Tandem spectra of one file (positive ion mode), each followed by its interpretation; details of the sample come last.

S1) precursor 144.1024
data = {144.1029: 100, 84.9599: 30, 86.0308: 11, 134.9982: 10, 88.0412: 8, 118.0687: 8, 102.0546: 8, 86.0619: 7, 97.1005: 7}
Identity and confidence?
Losses from the precursor: C3H6 to 102.0546. Low-mass fragments fit 102.0546 C4H8NO2+. No confident formula. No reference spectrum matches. tR 31 s.

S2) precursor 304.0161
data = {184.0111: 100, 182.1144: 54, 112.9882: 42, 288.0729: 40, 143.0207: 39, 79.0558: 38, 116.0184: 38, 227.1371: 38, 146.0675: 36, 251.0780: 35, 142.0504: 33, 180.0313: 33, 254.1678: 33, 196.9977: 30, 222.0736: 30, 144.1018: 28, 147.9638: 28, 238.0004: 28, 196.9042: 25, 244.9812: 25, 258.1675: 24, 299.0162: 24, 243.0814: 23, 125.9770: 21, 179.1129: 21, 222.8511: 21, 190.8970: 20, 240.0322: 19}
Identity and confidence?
No confident formula. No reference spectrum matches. tR 148 s.

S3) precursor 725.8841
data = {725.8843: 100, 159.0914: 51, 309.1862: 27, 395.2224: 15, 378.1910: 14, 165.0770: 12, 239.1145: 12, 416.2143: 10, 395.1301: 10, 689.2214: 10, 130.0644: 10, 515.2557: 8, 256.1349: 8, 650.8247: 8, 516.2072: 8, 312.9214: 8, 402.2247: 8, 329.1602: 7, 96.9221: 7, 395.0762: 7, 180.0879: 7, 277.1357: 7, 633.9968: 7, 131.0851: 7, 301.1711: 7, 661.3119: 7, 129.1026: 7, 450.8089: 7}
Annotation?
Low-mass fragments fit 159.0914 C10H11N2+, 131.0851 C10H11+, 129.1026 C6H13N2O+. Commonly read as 159.0914 (tryptophan immonium), though other structures fit. No confident formula. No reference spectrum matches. tR 198 s.

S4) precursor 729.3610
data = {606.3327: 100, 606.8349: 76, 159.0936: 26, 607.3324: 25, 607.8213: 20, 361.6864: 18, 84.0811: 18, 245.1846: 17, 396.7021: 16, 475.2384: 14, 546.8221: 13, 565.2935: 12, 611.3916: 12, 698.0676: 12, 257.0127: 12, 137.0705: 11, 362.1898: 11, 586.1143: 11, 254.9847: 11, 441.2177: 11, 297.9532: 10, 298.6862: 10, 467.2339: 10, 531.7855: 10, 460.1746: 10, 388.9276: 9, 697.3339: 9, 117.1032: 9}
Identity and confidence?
Low-mass fragments fit 84.0811 C5H10N+. Commonly read as 84.0811 (lysine or pipecolate immonium), though other structures fit. No confident formula. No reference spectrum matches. tR 219 s.

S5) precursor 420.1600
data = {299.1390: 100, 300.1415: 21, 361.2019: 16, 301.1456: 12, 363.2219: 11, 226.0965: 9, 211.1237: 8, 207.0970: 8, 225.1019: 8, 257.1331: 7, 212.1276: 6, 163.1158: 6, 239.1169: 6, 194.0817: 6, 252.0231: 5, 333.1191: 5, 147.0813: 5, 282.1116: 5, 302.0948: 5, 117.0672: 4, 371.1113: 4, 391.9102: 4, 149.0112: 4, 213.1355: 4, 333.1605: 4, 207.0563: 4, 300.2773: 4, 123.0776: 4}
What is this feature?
Best ion formula, uncertain: C20H26N3O5S+. This scan alone may not settle the call. Confidence 0.53. tR 272 s.
Assigned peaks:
- 302.0948 C15H16N3O2S+
- 299.1390 C17H19N2O3+
- 239.1169 C15H15N2O+
- 226.0965 C13H12N3O+
- 225.1019 C14H13N2O+
- 212.1276 C11H18NO3+
- 211.1237 C14H15N2+
- 207.0970 C7H15N2O5+
- 194.0817 C10H12NO3+
- 163.1158 C8H19OS+
- 147.0813 C10H11O+

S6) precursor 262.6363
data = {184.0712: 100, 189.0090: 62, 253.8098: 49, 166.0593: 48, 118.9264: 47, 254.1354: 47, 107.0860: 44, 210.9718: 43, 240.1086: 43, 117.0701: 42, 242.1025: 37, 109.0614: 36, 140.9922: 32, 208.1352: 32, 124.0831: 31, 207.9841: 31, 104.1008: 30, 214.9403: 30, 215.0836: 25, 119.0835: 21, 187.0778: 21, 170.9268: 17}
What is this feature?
No confident formula. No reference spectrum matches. tR 422 s.

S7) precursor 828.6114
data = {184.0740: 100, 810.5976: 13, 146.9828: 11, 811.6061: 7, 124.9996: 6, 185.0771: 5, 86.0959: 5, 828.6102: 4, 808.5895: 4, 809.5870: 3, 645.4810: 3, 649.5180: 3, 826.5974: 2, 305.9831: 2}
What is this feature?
Best ion formula, uncertain: C46H87NO9P+. This ion alone may not settle the call. Confidence 0.59. tR 863 s.
Assigned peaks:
- 828.6102 precursor
- 810.5976 C46H85NO8P+
- 184.0740 C5H15NO4P+
- 124.9996 C2H6O4P+
- 86.0959 C5H12N+

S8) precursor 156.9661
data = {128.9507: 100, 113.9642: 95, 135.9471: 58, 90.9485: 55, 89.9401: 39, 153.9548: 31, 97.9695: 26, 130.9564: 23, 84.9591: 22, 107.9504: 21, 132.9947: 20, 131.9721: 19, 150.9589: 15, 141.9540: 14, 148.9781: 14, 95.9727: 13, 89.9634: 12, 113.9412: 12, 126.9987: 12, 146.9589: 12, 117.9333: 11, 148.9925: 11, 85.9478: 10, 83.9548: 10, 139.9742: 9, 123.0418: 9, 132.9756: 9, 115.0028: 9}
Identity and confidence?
Likely inorganic or metal-containing ion. Confidence 0.65. tR 898 s.

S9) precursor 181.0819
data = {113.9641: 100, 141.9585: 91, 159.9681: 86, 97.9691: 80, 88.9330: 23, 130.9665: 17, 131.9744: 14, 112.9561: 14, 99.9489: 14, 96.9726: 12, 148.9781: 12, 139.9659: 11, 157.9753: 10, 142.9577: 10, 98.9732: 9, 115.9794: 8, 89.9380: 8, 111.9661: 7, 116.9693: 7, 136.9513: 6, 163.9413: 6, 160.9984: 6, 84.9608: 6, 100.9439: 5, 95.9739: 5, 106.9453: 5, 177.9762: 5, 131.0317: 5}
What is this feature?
Likely inorganic or metal-containing ion. Confidence 0.80. tR 899 s.

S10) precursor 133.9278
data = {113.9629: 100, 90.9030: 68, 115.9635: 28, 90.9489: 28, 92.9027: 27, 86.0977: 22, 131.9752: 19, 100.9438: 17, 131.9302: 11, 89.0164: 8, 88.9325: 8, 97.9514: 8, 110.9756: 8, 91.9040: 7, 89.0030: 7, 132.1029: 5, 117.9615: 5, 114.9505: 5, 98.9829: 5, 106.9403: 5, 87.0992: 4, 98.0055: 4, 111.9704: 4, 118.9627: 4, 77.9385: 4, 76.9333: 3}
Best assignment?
Likely inorganic or metal-containing ion. Confidence 0.65. tR 899 s.

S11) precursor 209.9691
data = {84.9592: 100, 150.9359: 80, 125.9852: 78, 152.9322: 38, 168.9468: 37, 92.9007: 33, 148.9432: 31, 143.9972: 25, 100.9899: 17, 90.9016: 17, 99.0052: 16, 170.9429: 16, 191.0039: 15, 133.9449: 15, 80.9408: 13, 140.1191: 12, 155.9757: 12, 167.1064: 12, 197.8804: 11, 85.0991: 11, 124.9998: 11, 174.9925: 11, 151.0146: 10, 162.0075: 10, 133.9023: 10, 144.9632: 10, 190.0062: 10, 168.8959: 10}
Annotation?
Likely inorganic or metal-containing ion. Confidence 0.65. tR 900 s.

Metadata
Sample origin: Homo sapiens
MS platform: maXis 4G
Preparation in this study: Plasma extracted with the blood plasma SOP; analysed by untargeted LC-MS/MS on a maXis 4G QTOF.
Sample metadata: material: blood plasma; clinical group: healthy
Data set: Nobel twin study blood plasma
MassIVE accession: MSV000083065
